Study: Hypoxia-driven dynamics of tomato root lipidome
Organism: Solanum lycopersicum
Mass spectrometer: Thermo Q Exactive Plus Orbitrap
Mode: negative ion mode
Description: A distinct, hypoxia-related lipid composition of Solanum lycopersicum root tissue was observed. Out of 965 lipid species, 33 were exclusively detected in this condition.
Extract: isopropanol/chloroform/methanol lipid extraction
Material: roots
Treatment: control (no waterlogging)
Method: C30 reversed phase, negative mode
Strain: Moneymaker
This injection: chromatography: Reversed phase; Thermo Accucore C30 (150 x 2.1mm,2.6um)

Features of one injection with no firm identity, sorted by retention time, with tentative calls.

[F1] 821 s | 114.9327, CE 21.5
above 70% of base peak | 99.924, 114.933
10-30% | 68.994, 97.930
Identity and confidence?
Reads as inorganic or metal-containing ion. A better scan would help confirm this. (p = 0.78)

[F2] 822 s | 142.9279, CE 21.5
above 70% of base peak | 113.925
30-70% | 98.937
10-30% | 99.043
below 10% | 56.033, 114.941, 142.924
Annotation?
Reads as inorganic or metal-containing ion. (p = 0.80)

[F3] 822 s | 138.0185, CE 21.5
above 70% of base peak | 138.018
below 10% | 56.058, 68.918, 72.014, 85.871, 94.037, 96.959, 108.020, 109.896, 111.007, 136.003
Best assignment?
Reads as inorganic or metal-containing ion. A better scan would help confirm this. (p = 0.78)

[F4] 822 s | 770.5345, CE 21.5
above 70% of base peak | 279.233 [C18H31O2-], 770.535 [precursor]
10-30% | 71.069, 255.233 [C16H31O2-]
below 10% | 71.073, 71.076
Best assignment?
Ion C42H77NO9P-, likely [M-H]- of C42H78NO9P; structure open. (p = 0.74).
Structure candidates for C42H78NO9P [M-H]-, most likely first: CCCCCCC=CC=CCCCCCCCC(=O)OCC(COP(=O)(O)OCCNC(=O)CCCCCCCCCCCCCCC)OC(=O)CC, p=12% | CCCCCC=CCC=CCCCCCCCC(=O)OCC(COP(=O)(O)OCCNC(=O)CCCCC)OC(=O)CCCCCCCCCCCC, p=4% | CCCCCCC=CC=CCCCCCCCC(=O)OC(COC(=O)CCCCCCCCCCCC)COP(=O)(O)OCCNC(=O)CCCCC, p=4% | CCCCCC=CCC=CCCCCCCCC(=O)OC(COC(=O)CCCCCCCCCCCC)COP(=O)(O)OCCNC(=O)CCCCC, p=4% | not listed, p=76%

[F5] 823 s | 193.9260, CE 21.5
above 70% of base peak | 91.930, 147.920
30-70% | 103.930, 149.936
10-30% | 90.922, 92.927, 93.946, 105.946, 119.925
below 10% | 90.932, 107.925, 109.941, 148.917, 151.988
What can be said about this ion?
Reads as inorganic or metal-containing ion. (p = 0.80)

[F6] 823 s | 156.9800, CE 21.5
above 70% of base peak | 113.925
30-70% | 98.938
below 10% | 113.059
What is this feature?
Reads as inorganic or metal-containing ion. (p = 0.80)

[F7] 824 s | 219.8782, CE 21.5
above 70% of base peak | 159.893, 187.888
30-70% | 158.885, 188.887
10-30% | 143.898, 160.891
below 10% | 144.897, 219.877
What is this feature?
Reads as inorganic or metal-containing ion. (p = 0.80)

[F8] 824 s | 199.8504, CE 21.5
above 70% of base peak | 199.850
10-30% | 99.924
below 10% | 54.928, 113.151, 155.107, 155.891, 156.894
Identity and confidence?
Reads as inorganic or metal-containing ion. (p = 0.80)
